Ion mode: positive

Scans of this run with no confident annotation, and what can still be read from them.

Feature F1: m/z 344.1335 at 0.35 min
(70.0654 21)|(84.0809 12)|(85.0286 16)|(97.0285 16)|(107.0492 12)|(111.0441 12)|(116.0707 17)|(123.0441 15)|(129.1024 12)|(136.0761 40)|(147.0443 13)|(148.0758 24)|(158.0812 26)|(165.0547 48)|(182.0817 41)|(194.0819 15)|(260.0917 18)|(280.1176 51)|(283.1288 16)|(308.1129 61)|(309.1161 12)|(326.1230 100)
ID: [M+H]+ of C15H21NO8; a weak lead is N-Fructosyl tyrosine, O=C(O)C(Cc1ccc(O)cc1)NCC1(O)OC(CO)C(O)C1O or something close to it. Likely class: Carboxylic acids and derivatives. Estimated probability 0.69.
Annotated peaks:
- m/z 70.0654 C4H8N+
- m/z 84.0809 C5H10N+
- m/z 85.0286 C4H5O2+
- m/z 97.0285 C5H5O2+
- m/z 107.0492 C7H7O+
- m/z 111.0441 C6H7O2+
- m/z 116.0707 C5H10NO2+
- m/z 123.0441 C7H7O2+
- m/z 136.0761 C8H10NO+
- m/z 147.0443 C9H7O2+
- m/z 148.0758 C9H10NO+
- m/z 158.0812 C7H12NO3+
- m/z 165.0547 C9H9O3+
- m/z 182.0817 C9H12NO3+
- m/z 194.0819 C10H12NO3+
- m/z 260.0917 C14H14NO4+ (loss of CH8O4)
- m/z 280.1176 C14H18NO5+ (loss of CH2O2 + H2O)
- m/z 308.1129 C15H18NO6+ (loss of 2 H2O)
- m/z 326.1230 C15H20NO7+ (loss of H2O)
Possible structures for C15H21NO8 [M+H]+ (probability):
- N-(1-deoxy-fructopyranos-1-yl)-tyrosine betaine, O=C(O)C(Cc1ccc(O)cc1)NCC1(O)OCC(O)C(O)C1O, p=0.15
- N-Fructosyl tyrosine, O=C(O)C(Cc1ccc(O)cc1)NCC1(O)OC(CO)C(O)C1O, p=0.11
- O=C(O)C(Cc1ccc(O)cc1)NCC(=O)C(O)C(O)C(O)CO, p=0.03
- none of these, p=0.71

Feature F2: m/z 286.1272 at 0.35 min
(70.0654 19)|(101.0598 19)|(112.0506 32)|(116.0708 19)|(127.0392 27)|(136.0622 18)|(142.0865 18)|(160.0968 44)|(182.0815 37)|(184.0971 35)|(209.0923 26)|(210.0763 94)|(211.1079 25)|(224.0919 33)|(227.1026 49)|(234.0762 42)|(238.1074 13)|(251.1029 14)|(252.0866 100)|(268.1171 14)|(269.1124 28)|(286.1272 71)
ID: Tentative composition C11H21NNaO6+. This ion alone may not settle the call.

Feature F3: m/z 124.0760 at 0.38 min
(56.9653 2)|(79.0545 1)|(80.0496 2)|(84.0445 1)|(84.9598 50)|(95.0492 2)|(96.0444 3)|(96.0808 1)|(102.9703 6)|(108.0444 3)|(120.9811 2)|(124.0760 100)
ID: Composition C7H10NO+; not identified further. A better scan would help confirm this.

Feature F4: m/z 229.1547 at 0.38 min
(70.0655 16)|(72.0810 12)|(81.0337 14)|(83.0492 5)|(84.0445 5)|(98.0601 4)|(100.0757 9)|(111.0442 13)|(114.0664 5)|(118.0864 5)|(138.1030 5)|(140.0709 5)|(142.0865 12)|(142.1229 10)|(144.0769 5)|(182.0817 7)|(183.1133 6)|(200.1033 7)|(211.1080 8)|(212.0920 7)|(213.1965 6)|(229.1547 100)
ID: C11H21N2O3+; most likely C11H20N2O3 as [M+H]+. No structure assigned. Estimated probability 0.80.
Annotated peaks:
- m/z 70.0655 C4H8N+
- m/z 72.0810 C4H10N+
- m/z 81.0337 C5H5O+
- m/z 83.0492 C5H7O+
- m/z 84.0445 C4H6NO+
- m/z 98.0601 C5H8NO+
- m/z 100.0757 C5H10NO+
- m/z 111.0442 C6H7O2+
- m/z 118.0864 C5H12NO2+
- m/z 140.0709 C7H10NO2+ (loss of C4H11NO)
- m/z 142.0865 C7H12NO2+ (loss of C4H9NO)
- m/z 142.1229 C8H16NO+ (loss of C3H5NO2)
- m/z 183.1133 C9H15N2O2+ (loss of C2H6O)
- m/z 229.1547 precursor

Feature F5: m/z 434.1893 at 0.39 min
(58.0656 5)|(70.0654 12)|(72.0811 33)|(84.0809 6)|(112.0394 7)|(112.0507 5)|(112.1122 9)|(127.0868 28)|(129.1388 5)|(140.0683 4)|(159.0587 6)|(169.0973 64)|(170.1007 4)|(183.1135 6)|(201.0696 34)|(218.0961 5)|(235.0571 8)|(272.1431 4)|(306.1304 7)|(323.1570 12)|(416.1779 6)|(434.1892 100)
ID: C17H32N5O4S2+; most likely C17H31N5O4S2 as [M+H]+. No structure assigned. Likely class: Carboxylic acids and derivatives. Estimated probability 0.86.
Annotated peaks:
- m/z 58.0656 C3H8N+
- m/z 70.0654 C4H8N+
- m/z 72.0811 C4H10N+
- m/z 84.0809 C5H10N+
- m/z 112.0394 C5H6NO2+
- m/z 112.0507 C4H6N3O+
- m/z 112.1122 C7H14N+
- m/z 127.0868 C6H11N2O+
- m/z 129.1388 C7H17N2+
- m/z 159.0587 C6H11N2OS+
- m/z 169.0973 C8H13N2O2+
- m/z 183.1135 C9H15N2O2+
- m/z 272.1431 C12H22N3O2S+
- m/z 306.1304 C12H24N3O2S2+
- m/z 323.1570 C12H27N4O2S2+
- m/z 416.1779 C17H30N5O3S2+ (loss of H2O)
- m/z 434.1892 precursor

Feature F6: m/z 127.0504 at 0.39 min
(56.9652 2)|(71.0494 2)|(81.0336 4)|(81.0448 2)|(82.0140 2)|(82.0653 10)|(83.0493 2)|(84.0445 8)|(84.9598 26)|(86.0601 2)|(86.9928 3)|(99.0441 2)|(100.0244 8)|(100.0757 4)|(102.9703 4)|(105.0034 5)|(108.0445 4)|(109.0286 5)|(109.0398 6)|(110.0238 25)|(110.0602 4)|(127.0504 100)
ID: Composition C5H7N2O2+; not identified further.

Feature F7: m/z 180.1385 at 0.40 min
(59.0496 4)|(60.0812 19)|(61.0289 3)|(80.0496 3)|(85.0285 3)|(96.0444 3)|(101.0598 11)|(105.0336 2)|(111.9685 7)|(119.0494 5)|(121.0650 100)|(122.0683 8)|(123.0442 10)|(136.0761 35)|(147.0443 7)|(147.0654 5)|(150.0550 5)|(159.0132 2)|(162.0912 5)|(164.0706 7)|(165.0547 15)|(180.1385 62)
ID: [M]+ of C11H18NO, probably Candicine, C[N+](C)(C)CCc1ccc(O)cc1. Likely class: Benzene and substituted derivatives. Estimated probability 0.78.
Annotated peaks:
- m/z 60.0812 C3H10N+ protonated trimethylamine
- m/z 121.0650 C8H9O+ (piece *CCc1ccc(O)cc1)
- m/z 136.0761 C8H10NO+ (loss of C3H8)
- m/z 180.1385 precursor
Possible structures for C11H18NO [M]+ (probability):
- Candicine, C[N+](C)(C)CCc1ccc(O)cc1, p=0.78
- none of these, p=0.22

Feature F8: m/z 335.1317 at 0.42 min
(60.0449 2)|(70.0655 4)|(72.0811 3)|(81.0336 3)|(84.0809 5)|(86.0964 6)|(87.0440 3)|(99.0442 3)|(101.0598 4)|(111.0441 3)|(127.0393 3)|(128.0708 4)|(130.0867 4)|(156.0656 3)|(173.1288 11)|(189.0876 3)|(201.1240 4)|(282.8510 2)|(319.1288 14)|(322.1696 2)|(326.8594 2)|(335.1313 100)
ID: Small ions: 173.1288 C8H17N2O2+, 156.0656 C7H10NO3+, 130.0867 C6H12NO2+, 128.0708 C6H10NO2+, 127.0393 C6H7O3+, 111.0441 C6H7O2+, 101.0598 C5H9O2+, 99.0442 C5H7O2+, 87.0440 C4H7O2+, 86.0964 C5H12N+, 84.0809 C5H10N+, 81.0336 C5H5O+, 72.0811 C4H10N+, 70.0655 C4H8N+, 60.0449 C2H6NO+. Often a marker: 86.0964 (leucine or isoleucine immonium), 84.0809 (lysine or pipecolate immonium), 70.0655 (proline immonium); isomers are possible. No formula scored well. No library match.

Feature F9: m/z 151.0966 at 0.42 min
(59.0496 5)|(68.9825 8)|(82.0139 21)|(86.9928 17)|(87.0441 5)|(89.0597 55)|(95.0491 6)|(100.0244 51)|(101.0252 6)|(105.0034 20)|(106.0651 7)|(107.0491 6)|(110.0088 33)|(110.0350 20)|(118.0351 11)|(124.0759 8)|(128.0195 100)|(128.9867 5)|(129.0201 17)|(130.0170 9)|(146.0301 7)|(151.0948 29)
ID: Composition C6H15O4+; not identified further. Some main peaks are unassigned, so the spectrum may be mixed.

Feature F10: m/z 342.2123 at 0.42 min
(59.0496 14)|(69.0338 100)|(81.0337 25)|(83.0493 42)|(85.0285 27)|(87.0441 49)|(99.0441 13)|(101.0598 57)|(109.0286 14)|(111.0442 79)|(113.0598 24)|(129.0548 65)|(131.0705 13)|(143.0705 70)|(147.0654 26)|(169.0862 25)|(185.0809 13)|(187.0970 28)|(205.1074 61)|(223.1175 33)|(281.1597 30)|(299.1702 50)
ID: Tentative composition C14H32NO8+. This spectrum alone may not be enough to confirm it. Estimated probability 0.69.
Annotated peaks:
- m/z 59.0496 C3H7O+
- m/z 69.0338 C4H5O+
- m/z 81.0337 C5H5O+
- m/z 83.0493 C5H7O+
- m/z 85.0285 C4H5O2+
- m/z 87.0441 C4H7O2+
- m/z 99.0441 C5H7O2+
- m/z 101.0598 C5H9O2+
- m/z 109.0286 C6H5O2+
- m/z 111.0442 C6H7O2+
- m/z 113.0598 C6H9O2+
- m/z 129.0548 C6H9O3+
- m/z 131.0705 C6H11O3+
- m/z 143.0705 C7H11O3+
- m/z 147.0654 C6H11O4+
- m/z 169.0862 C9H13O3+
- m/z 185.0809 C9H13O4+
- m/z 187.0970 C9H15O4+
- m/z 223.1175 C9H19O6+
- m/z 281.1597 C12H25O7+ (loss of C2H7NO)
- m/z 299.1702 C12H27O8+ (loss of C2H5N)

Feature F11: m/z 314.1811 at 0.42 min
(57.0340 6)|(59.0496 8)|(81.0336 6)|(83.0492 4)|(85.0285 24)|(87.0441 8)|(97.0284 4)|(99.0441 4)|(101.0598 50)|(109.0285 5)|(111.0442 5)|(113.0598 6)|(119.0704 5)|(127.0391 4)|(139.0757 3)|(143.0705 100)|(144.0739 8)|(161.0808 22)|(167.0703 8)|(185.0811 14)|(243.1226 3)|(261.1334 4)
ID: C12H28NO8+; most likely C12H24O8 as [M+NH4]+. No structure assigned. Estimated probability 0.81.
Annotated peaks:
- m/z 57.0340 C3H5O+
- m/z 59.0496 C3H7O+
- m/z 81.0336 C5H5O+
- m/z 85.0285 C4H5O2+
- m/z 87.0441 C4H7O2+
- m/z 101.0598 C5H9O2+
- m/z 109.0285 C6H5O2+
- m/z 111.0442 C6H7O2+
- m/z 113.0598 C6H9O2+
- m/z 119.0704 C5H11O3+
- m/z 143.0705 C7H11O3+
- m/z 161.0808 C7H13O4+
- m/z 167.0703 C9H11O3+
- m/z 185.0811 C9H13O4+

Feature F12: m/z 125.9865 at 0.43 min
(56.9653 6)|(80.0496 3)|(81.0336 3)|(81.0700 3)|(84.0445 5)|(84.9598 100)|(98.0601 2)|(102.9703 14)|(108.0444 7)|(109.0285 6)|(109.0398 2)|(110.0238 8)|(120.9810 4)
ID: Probably not a sample metabolite as such: calcium adduct ion, CaC3H4NO2+. Estimated probability 0.65.

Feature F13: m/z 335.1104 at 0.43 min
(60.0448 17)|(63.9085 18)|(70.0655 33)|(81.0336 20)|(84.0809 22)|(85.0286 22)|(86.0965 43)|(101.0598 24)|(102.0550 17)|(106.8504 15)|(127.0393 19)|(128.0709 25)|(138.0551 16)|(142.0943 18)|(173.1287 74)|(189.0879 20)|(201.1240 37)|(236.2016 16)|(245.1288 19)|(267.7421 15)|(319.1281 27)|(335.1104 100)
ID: Small ions: 173.1287 C8H17N2O2+, 138.0551 C7H8NO2+, 128.0709 C6H10NO2+, 127.0393 C6H7O3+, 102.0550 C4H8NO2+, 101.0598 C5H9O2+, 86.0965 C5H12N+, 85.0286 C4H5O2+, 84.0809 C5H10N+, 81.0336 C5H5O+, 70.0655 C4H8N+, 60.0448 C2H6NO+. Often a marker: 86.0965 (leucine or isoleucine immonium), 84.0809 (lysine or pipecolate immonium), 70.0655 (proline immonium); isomers are possible. No formula scored well. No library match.

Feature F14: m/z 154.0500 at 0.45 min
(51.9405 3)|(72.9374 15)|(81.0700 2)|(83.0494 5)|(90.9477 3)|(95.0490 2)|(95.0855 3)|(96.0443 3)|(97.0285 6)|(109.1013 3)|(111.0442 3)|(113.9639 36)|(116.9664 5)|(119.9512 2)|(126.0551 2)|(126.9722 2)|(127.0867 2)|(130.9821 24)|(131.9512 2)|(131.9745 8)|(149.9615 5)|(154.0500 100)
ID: Tentative composition C7H8NO3+.

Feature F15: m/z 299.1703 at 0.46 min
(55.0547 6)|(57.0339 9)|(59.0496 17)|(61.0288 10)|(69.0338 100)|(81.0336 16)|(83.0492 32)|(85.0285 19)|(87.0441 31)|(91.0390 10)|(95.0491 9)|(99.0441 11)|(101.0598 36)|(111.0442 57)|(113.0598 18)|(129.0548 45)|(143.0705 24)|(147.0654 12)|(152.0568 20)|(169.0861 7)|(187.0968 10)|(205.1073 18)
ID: Tentative composition C12H27O8+. Estimated probability 0.78.
Annotated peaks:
- m/z 55.0547 C4H7+
- m/z 57.0339 C3H5O+
- m/z 59.0496 C3H7O+
- m/z 61.0288 C2H5O2+
- m/z 69.0338 C4H5O+
- m/z 81.0336 C5H5O+
- m/z 83.0492 C5H7O+
- m/z 85.0285 C4H5O2+
- m/z 87.0441 C4H7O2+
- m/z 91.0390 C3H7O3+
- m/z 95.0491 C6H7O+
- m/z 99.0441 C5H7O2+
- m/z 101.0598 C5H9O2+
- m/z 111.0442 C6H7O2+
- m/z 113.0598 C6H9O2+
- m/z 129.0548 C6H9O3+
- m/z 143.0705 C7H11O3+
- m/z 147.0654 C6H11O4+
- m/z 169.0861 C9H13O3+
- m/z 187.0968 C9H15O4+
- m/z 205.1073 C9H17O5+ (loss of C3H10O3)

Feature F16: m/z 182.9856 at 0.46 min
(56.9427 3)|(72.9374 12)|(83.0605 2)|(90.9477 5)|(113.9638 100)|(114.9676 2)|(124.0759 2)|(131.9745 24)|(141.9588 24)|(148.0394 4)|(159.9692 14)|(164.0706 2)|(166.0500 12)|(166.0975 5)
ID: Likely inorganic or metal-containing ion. Estimated probability 0.80.

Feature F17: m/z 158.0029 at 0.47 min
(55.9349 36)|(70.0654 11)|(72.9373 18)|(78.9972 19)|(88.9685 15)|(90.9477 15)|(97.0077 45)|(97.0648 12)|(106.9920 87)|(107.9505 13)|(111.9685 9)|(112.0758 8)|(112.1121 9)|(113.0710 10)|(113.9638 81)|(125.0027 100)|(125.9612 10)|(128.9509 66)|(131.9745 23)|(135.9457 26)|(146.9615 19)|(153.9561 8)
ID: Likely inorganic or metal-containing ion. Estimated probability 0.80.

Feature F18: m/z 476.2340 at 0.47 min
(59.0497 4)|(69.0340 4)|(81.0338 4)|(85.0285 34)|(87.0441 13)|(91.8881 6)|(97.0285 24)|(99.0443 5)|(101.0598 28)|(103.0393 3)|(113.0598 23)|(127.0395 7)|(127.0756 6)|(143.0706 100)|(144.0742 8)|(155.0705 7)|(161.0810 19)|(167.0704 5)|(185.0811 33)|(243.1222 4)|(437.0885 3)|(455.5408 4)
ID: C18H38NO13+; most likely C18H34O13 as [M+NH4]+. No structure assigned. Estimated probability 0.79.
Annotated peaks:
- m/z 81.0338 C5H5O+
- m/z 85.0285 C4H5O2+
- m/z 87.0441 C4H7O2+
- m/z 97.0285 C5H5O2+
- m/z 99.0443 C5H7O2+
- m/z 101.0598 C5H9O2+
- m/z 113.0598 C6H9O2+
- m/z 127.0395 C6H7O3+
- m/z 127.0756 C7H11O2+
- m/z 143.0706 C7H11O3+
- m/z 155.0705 C8H11O3+
- m/z 161.0810 C7H13O4+
- m/z 167.0704 C9H11O3+
- m/z 185.0811 C9H13O4+

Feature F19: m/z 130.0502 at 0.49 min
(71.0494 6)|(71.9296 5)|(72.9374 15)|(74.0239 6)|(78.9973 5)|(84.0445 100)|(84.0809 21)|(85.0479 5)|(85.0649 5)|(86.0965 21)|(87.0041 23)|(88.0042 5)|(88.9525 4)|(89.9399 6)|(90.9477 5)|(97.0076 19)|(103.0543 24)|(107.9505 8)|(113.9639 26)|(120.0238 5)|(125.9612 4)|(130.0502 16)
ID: C5H8NO3+; most likely C5H7NO3 as [M+H]+. No structure assigned. Some main peaks are unassigned, so the spectrum may be mixed.

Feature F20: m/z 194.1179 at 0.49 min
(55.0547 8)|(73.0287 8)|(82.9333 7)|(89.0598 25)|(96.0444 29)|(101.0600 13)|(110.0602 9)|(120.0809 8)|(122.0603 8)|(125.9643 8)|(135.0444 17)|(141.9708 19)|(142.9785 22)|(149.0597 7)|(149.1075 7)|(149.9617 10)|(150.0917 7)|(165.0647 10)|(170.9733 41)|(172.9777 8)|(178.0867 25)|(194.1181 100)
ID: Tentative composition C11H16NO2+. Estimated probability 0.78.
Annotated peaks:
- m/z 55.0547 C4H7+
- m/z 73.0287 C3H5O2+
- m/z 96.0444 C5H6NO+ (loss of C6H10O)
- m/z 101.0600 C5H9O2+ (loss of C6H7N)
- m/z 110.0602 C6H8NO+ (loss of C5H8O)
- m/z 120.0809 C8H10N+ (loss of C3H6O2)
- m/z 122.0603 C7H8NO+ (loss of C4H8O)
- m/z 135.0444 C8H7O2+ (loss of C3H9N)
- m/z 149.0597 C9H9O2+ (loss of C2H7N)
- m/z 150.0917 C9H12NO+ (loss of C2H4O)
- m/z 178.0867 C10H12NO2+ (loss of CH4)
- m/z 194.1181 precursor

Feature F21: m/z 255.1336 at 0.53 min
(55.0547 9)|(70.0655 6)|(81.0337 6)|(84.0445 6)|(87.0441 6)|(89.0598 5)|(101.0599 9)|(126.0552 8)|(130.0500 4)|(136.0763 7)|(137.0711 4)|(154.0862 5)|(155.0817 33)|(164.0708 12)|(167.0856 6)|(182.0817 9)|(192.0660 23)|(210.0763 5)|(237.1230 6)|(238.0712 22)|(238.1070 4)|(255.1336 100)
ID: Tentative composition C12H19N2O4+. A better scan would help confirm this. Estimated probability 0.77.
Annotated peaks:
- m/z 55.0547 C4H7+
- m/z 70.0655 C4H8N+
- m/z 81.0337 C5H5O+
- m/z 84.0445 C4H6NO+
- m/z 87.0441 C4H7O2+
- m/z 89.0598 C4H9O2+
- m/z 101.0599 C5H9O2+
- m/z 126.0552 C6H8NO2+
- m/z 130.0500 C5H8NO3+
- m/z 136.0763 C8H10NO+
- m/z 137.0711 C7H9N2O+
- m/z 154.0862 C8H12NO2+
- m/z 155.0817 C7H11N2O2+
- m/z 164.0708 C9H10NO2+ (loss of C3H9NO2)
- m/z 182.0817 C9H12NO3+ (loss of C3H7NO)
- m/z 192.0660 C10H10NO3+ (loss of C2H9NO)
- m/z 210.0763 C10H12NO4+ (loss of C2H7N)
- m/z 237.1230 C12H17N2O3+ (loss of H2O)
- m/z 238.1070 C12H16NO4+ (loss of NH3)
- m/z 255.1336 precursor

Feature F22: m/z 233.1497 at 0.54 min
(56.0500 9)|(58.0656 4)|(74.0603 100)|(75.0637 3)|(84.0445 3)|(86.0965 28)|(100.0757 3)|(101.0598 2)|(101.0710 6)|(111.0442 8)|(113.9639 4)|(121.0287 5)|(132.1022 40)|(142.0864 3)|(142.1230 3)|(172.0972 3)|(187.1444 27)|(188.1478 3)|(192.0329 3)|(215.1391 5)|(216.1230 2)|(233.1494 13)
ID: C10H21N2O4+; most likely C10H20N2O4 as [M+H]+. No structure assigned. Likely class: Carboxylic acids and derivatives. Estimated probability 0.96.
Annotated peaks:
- m/z 56.0500 C3H6N+
- m/z 74.0603 C3H8NO+
- m/z 86.0965 C5H12N+
- m/z 101.0710 C4H9N2O+
- m/z 111.0442 C6H7O2+
- m/z 121.0287 C7H5O2+
- m/z 132.1022 C6H14NO2+
- m/z 187.1444 C9H19N2O2+ (loss of CH2O2)
- m/z 215.1391 C10H19N2O3+ (loss of H2O)
- m/z 233.1494 precursor
Possible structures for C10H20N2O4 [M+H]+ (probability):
- Threonylleucine, CC(C)CC(NC(=O)C(N)C(C)O)C(=O)O, p=0.30
- Thr-Ile, CCC(C)C(NC(=O)C(N)C(C)O)C(=O)O, p=0.10
- none of these, p=0.60
